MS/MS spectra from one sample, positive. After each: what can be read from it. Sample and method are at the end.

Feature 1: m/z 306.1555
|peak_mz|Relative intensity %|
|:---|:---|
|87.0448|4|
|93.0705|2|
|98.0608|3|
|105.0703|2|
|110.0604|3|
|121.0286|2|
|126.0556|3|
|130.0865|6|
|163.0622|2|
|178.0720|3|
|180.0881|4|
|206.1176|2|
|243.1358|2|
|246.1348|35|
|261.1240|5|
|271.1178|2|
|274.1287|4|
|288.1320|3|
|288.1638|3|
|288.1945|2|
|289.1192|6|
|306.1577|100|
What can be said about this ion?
Losses from the precursor: C2H4O2 to 246.1348. Fragments with one fitting formula: 130.0865 C6H12NO2+, 126.0556 C6H8NO2+, 87.0448 C4H7O2+. Candidate ion formulas, none certain: C13H24NO7+, score 0.23; C14H28NO2S2+, score 0.13. tR 113 s.

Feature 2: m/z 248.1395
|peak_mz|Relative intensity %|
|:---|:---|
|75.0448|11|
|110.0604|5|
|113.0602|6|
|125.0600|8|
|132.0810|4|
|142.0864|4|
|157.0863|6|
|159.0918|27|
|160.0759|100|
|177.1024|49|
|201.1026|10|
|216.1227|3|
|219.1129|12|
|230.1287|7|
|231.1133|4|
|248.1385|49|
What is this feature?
Assigned ions: 219.1129 C12H15N2O2+, 177.1024 C10H13N2O+, 160.0759 C10H10NO+, 159.0918 C10H11N2+. Tentatively 3-amino-N-[2-(5-hydroxy-1H-indol-3-yl)ethyl]propanamide, NCCC(=O)NCCc1c[nH]c2ccc(O)cc12 (C13H17N3O2, [M+H]+). Likely class: Indoles and derivatives. tR 165 s.
Ranked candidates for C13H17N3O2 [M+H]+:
  3-amino-N-[2-(5-hydroxy-1H-indol-3-yl)ethyl]propanamide, NCCC(=O)NCCc1c[nH]c2ccc(O)cc12, p=0.67
  not listed, p=0.33

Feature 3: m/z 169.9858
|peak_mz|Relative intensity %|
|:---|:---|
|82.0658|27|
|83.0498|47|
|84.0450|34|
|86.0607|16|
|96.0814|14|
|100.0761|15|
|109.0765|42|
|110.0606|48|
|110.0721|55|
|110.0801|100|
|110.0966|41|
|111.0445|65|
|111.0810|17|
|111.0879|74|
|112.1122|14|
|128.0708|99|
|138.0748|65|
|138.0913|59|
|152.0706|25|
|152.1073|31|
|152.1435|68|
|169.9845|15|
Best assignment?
No confident match or formula. tR 37 s.

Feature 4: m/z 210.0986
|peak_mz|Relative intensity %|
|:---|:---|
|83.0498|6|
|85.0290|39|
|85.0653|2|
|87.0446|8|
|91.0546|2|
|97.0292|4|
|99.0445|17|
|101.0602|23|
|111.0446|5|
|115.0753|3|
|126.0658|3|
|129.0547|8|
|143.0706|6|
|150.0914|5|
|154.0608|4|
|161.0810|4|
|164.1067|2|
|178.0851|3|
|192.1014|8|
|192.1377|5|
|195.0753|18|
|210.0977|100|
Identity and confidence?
Fragments with one fitting formula: 143.0706 C7H11O3+, 101.0602 C5H9O2+, 87.0446 C4H7O2+. tR 107 s.

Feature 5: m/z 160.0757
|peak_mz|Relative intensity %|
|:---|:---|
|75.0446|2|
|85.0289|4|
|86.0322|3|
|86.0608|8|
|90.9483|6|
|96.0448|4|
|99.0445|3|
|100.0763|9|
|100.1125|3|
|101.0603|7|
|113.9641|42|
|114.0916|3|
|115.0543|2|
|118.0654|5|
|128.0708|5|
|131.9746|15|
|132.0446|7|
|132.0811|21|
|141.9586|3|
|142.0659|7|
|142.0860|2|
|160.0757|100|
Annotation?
Losses from the precursor: H2O to 142.0659, CO to 132.0811, C2H4 to 132.0446, C2H2O to 118.0654. C10H10NO+; most likely C10H9NO as [M+H]+. No structure assigned. tR 119 s.

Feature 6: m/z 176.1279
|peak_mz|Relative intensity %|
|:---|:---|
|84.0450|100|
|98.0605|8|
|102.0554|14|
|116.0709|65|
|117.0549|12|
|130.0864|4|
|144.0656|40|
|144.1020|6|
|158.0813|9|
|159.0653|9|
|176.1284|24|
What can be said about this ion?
Losses from the precursor: C3H9N to 117.0549. Main product ions: 144.1020 C7H14NO2+, 117.0549 C5H9O3+, 116.0709 C5H10NO2+, 102.0554 C4H8NO2+, 98.0605 C5H8NO+, 84.0450 C4H6NO+. C8H18NO3+; most likely C8H17NO3 as [M+H]+. No structure assigned. tR 51 s.

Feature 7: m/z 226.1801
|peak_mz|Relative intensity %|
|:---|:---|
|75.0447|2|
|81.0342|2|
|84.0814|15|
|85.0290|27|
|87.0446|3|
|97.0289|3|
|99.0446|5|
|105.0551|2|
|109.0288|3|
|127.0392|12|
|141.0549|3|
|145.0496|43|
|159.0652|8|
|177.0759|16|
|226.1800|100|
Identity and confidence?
Fragments with one fitting formula: 99.0446 C5H7O2+, 85.0290 C4H5O2+, 84.0814 C5H10N+. Commonly read as 84.0814 (lysine or pipecolate immonium), though other structures fit. tR 67 s.

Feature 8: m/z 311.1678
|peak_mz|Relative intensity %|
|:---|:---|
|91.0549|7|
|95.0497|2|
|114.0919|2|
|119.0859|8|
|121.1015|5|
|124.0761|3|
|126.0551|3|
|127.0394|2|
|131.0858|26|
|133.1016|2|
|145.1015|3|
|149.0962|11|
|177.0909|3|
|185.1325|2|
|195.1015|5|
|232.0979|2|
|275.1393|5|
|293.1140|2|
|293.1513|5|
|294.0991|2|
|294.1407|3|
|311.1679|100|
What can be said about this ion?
Fragments with one fitting formula: 149.0962 C10H13O+, 131.0858 C10H11+, 119.0859 C9H11+. Candidate ion formulas, none certain: C17H27O3S+, score 0.36. tR 155 s.

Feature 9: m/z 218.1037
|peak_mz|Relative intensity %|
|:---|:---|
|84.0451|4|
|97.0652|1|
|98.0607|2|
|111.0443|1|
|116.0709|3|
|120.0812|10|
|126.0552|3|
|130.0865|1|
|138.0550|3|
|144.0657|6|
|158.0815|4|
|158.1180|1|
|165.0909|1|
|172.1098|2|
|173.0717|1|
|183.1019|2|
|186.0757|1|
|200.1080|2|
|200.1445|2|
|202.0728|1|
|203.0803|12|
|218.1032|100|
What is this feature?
Fragments with one fitting formula: 158.0815 C7H12NO3+, 144.0657 C6H10NO3+, 84.0451 C4H6NO+. Commonly read as 84.0451 (glutamate or glutamine fragment), though other structures fit. tR 168 s.

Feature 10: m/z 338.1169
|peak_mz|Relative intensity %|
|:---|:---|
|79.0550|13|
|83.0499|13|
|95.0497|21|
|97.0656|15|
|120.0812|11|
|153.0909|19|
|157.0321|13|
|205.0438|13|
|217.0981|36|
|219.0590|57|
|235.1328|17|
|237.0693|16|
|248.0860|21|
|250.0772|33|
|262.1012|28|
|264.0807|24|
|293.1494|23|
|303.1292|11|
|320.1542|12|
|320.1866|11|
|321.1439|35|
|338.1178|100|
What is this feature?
Fragments with one fitting formula: 97.0656 C6H9O+, 95.0497 C6H7O+, 79.0550 C6H7+. tR 168 s.

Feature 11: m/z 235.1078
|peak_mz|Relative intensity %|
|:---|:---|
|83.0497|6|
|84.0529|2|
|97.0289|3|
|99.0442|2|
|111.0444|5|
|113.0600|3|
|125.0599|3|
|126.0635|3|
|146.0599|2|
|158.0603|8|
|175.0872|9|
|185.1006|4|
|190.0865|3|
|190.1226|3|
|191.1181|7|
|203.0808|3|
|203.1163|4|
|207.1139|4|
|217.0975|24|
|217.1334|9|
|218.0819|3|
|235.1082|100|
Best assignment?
Losses from the precursor: H2O to 217.0975, CO to 207.1139, CO2 to 191.1181, C2H4O2 to 175.0872. Main product ions: 217.0975 C12H13N2O2+, 191.1181 C11H15N2O+, 175.0872 C10H11N2O+, 158.0603 C10H8NO+, 111.0444 C6H7O2+, 83.0497 C5H7O+. C12H15N2O3+; most likely C12H14N2O3 as [M+H]+. No structure assigned. tR 128 s.

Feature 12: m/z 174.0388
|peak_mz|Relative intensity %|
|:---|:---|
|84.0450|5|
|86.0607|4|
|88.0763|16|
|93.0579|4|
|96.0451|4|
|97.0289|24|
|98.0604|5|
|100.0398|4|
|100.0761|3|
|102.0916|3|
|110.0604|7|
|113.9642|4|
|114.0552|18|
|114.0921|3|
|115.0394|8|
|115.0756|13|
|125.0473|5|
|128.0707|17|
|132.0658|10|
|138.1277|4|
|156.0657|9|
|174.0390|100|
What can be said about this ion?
Ion formula C5H5N5NaO+; adduct and structure open. Another ion of the same compound would help confirm this. tR 42 s.

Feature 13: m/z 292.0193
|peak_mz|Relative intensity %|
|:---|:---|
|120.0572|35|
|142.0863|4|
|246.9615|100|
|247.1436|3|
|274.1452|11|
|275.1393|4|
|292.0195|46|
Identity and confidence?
Losses from the precursor: C2H7N to 246.9615. Candidate ion formulas, none certain: C14H11ClNO2S+, score 0.73; C7H12NNaO8P+, score 0.23. The first would be C14H10ClNO2S as [M+H]+. tR 200 s.

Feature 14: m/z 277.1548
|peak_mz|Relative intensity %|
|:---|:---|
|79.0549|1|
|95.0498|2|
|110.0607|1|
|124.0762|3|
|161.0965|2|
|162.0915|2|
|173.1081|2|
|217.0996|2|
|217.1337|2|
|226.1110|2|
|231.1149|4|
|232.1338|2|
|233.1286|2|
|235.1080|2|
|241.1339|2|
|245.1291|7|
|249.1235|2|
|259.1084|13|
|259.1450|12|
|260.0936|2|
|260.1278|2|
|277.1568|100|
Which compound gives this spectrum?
Losses from the precursor: H2O to 259.1450, C2H4 to 249.1235, CH4O to 245.1291, C2H6O to 231.1149. Fragment formulas: 259.1450 C15H19N2O2+, 249.1235 C13H17N2O3+, 245.1291 C14H17N2O2+, 235.1080 C12H15N2O3+, 173.1081 C11H13N2+, 124.0762 C7H10NO+. Ion formula C15H21N2O3+; adduct and structure open. tR 186 s.

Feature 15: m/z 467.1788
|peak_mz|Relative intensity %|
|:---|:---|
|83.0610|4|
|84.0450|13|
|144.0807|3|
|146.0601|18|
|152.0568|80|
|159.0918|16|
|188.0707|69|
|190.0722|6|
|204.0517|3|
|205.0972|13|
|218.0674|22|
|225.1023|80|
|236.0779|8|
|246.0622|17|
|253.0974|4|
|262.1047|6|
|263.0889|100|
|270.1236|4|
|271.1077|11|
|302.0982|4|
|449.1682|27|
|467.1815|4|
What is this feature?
Assigned ions: 263.0889 C10H11N6O3+, 225.1023 C14H13N2O+, 188.0707 C11H10NO2+. C21H23N8O5+; most likely C21H22N8O5 as [M+H]+. No structure assigned. Likely class: Carboxylic acids and derivatives. tR 221 s.

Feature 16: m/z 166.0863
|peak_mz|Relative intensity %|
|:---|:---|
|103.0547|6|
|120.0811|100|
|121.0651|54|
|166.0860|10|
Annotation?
Losses from the precursor: CH3NO to 121.0651, CH2O2 to 120.0811. Fragments: 121.0651 C8H9O+, 120.0811 C8H10N+, 103.0547 C8H7+. Tentatively Phenylalanine, NC(Cc1ccccc1)C(=O)O (C9H11NO2, [M+H]+). tR 72 s.
Ranked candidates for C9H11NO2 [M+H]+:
  Phenylalanine, NC(Cc1ccccc1)C(=O)O, p=0.50
  not listed, p=0.50

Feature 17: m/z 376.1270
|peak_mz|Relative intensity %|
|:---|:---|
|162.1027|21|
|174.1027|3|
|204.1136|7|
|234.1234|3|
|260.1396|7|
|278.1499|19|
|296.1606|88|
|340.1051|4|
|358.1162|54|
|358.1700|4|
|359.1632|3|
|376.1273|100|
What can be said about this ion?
Losses from the precursor: HPO3 to 296.1606, H3PO4 to 278.1499. Best ion formula, uncertain: C14H23N3O7P+. tR 209 s.

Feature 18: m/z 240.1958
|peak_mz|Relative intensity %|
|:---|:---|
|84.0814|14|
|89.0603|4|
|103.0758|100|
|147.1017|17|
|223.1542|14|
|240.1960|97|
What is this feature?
Fragments: 103.0758 C5H11O2+, 84.0814 C5H10N+. Best ion formula, uncertain: C14H26NO2+. tR 223 s.
Ranked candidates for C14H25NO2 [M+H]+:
  methyl 2-cyclohexyl-2-piperidin-2-ylacetate, COC(=O)C(C1CCCCC1)C1CCCCN1, p=0.18
  not listed, p=0.82

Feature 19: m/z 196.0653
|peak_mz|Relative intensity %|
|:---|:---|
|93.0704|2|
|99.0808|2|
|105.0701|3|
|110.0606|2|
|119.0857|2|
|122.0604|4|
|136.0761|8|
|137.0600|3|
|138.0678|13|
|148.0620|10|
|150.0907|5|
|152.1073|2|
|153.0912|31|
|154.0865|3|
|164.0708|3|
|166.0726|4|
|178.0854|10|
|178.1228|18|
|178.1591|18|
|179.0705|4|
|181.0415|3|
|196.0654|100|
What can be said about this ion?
Losses from the precursor: CH4S to 148.0620. C7H10N5S+; most likely C7H9N5S as [M+H]+. No structure assigned. tR 224 s.

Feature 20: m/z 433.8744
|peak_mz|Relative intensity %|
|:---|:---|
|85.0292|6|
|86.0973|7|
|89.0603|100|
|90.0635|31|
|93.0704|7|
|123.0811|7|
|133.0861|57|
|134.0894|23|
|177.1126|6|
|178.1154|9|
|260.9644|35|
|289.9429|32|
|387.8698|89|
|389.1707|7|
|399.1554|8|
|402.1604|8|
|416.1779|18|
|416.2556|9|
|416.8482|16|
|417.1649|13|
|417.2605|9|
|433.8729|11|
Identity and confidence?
Losses from the precursor: NH3 to 416.8482, CH2O2 to 387.8698. Fragments with one fitting formula: 123.0811 C8H11O+, 93.0704 C7H9+, 89.0603 C4H9O2+. Commonly read as 89.0603 (polyethylene glycol unit), though other structures fit. tR 227 s.

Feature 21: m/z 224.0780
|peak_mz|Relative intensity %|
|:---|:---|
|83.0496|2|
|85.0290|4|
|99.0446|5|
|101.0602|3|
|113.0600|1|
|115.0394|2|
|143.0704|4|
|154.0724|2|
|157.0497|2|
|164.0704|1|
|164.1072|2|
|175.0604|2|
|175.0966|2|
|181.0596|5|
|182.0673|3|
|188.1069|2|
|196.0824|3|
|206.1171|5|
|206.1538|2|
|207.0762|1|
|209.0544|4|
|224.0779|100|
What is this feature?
Losses from the precursor: C2H2O to 182.0673. Fragments with one fitting formula: 143.0704 C7H11O3+, 101.0602 C5H9O2+, 85.0290 C4H5O2+. tR 125 s.

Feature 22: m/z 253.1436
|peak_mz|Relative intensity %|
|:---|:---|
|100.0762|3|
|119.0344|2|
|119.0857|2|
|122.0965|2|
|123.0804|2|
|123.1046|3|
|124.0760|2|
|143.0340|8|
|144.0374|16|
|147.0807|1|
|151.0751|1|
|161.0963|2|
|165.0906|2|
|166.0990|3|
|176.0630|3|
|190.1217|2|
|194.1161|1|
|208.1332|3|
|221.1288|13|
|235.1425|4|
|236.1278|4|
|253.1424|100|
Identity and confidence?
Fragments with one fitting formula: 122.0965 C8H12N+, 119.0857 C9H11+, 100.0762 C5H10NO+. tR 212 s.

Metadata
Source given for the study: environmental samples
MS platform: Q Exactive
Study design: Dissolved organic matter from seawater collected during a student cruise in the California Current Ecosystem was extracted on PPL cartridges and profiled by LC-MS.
Run details: setting: California Current Ecosystem, open ocean; material: seawater dissolved organic matter; extract: solid-phase extraction, PPL cartridge
Title: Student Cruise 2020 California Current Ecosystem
